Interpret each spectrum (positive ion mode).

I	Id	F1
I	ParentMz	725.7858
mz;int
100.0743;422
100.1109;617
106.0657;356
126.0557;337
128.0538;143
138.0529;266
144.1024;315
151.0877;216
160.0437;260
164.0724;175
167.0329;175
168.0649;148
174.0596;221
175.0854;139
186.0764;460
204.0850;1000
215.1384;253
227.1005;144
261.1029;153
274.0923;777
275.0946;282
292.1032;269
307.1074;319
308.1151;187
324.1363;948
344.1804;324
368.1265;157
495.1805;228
Small ions: 144.1024 C7H14NO2+, 106.0657 C7H8N+. Formula: undetermined. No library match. tR 95 s.

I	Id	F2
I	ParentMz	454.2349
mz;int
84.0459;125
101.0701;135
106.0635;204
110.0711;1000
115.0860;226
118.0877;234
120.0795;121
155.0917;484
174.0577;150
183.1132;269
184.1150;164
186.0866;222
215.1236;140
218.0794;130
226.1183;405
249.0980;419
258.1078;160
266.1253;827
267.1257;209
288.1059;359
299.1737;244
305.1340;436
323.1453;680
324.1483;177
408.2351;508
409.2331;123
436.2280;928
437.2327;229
Best ion formula, uncertain: C25H32N3O5+. A better scan would help confirm this. tR 115 s.

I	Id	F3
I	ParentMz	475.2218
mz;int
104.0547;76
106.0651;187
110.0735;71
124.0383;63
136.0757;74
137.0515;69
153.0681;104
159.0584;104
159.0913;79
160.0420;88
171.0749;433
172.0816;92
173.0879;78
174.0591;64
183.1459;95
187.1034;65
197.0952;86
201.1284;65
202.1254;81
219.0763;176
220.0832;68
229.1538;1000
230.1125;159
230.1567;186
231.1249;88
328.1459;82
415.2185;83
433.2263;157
Main product ions: 230.1125 C9H16N3O4+, 229.1538 C11H21N2O3+, 219.0763 C11H11N2O3+, 159.0584 C6H11N2OS+, 153.0681 C4H13N2O2S+, 106.0651 C7H8N+. Best ion formula, uncertain: C20H35N4O7S+. tR 117 s.

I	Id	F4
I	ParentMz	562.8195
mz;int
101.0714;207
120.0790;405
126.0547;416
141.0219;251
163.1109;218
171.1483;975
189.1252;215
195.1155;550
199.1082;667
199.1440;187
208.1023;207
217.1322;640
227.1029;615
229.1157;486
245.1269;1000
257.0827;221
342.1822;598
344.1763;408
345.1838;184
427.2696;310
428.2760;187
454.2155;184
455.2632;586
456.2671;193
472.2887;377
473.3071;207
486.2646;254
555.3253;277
Small ions: 126.0547 C6H8NO2+, 101.0714 C4H9N2O+. Formula: undetermined. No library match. tR 131 s.

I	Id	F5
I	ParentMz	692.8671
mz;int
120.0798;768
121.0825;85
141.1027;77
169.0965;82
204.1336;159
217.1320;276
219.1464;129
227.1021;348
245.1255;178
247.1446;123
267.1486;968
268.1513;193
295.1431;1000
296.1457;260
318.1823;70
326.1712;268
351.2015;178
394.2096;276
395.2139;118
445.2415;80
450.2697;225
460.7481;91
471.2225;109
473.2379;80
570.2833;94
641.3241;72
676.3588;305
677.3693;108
Small ions: 141.1027 C7H13N2O+, 120.0798 C8H10N+. Formula: undetermined. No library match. tR 136 s.

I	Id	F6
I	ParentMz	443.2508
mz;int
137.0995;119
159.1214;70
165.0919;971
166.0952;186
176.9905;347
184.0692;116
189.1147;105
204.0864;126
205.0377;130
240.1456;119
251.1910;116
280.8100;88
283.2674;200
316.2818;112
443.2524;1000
Best ion formula, uncertain: C21H41NaO6P+. A better scan would help confirm this. tR 300 s.

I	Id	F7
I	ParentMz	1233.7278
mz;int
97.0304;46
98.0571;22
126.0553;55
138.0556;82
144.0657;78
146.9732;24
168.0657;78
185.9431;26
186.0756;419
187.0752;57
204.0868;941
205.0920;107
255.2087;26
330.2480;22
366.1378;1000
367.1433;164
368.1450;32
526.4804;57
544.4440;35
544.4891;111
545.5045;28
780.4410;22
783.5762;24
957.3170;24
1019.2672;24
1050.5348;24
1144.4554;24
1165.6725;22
Small ions: 168.0657 C8H10NO3+, 144.0657 C6H10NO3+, 126.0553 C6H8NO2+. Formula: undetermined. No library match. tR 324 s.

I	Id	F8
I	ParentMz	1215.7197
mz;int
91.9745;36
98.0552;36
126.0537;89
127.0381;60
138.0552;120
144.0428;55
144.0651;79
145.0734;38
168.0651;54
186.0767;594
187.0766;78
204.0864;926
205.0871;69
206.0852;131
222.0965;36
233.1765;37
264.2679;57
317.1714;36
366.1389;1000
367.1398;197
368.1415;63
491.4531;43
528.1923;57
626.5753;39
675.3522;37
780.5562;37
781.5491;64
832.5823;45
Small ions: 168.0651 C8H10NO3+, 144.0651 C6H10NO3+, 138.0552 C7H8NO2+. Formula: undetermined. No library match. tR 351 s.

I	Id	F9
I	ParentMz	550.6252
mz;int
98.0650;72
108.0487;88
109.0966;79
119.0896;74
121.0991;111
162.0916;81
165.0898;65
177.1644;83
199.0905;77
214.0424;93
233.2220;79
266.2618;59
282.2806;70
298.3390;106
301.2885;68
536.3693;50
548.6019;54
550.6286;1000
Best ion formula, uncertain: C38H80N+. A better scan would help confirm this. tR 387 s.

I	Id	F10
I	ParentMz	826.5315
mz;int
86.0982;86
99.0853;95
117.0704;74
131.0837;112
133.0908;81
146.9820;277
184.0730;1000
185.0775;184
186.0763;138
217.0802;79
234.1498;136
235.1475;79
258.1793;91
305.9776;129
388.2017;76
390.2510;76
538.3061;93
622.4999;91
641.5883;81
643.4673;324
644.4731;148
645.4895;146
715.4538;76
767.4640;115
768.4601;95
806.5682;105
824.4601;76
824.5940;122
Best ion formula, uncertain: C46H78NNaO8P+. Another ion of the same compound would help confirm this. tR 392 s.

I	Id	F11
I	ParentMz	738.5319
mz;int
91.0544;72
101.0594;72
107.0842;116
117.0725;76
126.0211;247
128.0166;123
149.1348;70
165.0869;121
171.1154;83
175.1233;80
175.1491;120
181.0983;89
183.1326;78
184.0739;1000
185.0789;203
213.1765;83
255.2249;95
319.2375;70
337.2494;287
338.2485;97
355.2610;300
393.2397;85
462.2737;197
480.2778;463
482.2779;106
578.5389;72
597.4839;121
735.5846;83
Small ions: 101.0594 C5H9O2+, 91.0544 C7H7+. Formula: undetermined. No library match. tR 414 s.

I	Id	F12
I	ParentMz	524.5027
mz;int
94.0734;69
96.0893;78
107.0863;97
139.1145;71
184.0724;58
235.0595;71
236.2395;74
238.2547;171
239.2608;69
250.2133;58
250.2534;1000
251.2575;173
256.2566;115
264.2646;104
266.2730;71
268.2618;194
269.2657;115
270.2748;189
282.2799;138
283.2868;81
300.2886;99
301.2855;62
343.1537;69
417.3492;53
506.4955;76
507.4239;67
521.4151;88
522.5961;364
Tentatively the lipid Cer 33:1;O2 (C33H65NO3, [M+H]+). A better scan would help confirm this. tR 424 s.

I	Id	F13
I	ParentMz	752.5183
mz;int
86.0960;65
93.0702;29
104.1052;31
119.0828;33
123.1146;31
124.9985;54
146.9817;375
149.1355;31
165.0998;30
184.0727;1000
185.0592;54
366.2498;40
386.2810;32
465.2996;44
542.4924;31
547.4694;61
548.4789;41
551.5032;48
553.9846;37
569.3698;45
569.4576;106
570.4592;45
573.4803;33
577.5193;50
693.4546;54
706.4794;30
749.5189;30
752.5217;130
Main product ions: 569.4576 C37H61O4+, 146.9817 C2H5NaO4P+, 86.0960 C5H12N+. Best ion formula, uncertain: C40H76NNaO8P+. tR 477 s.

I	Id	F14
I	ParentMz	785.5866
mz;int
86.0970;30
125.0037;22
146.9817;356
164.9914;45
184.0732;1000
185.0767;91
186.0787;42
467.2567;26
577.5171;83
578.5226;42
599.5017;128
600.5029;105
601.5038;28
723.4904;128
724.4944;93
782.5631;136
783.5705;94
Lipid PC 36:3 (C44H82NO8P, [M+H]+); chains and positions are not fixed. What was isolated is the M+1 isotope of that ion. tR 478 s.

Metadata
Species: Mus musculus
Instrument: impact
Sample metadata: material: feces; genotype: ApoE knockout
Project: ApoE-Knockout Mice Hypoxia Antibiotics
Keywords: Fecal, Mouse, Hypoxia
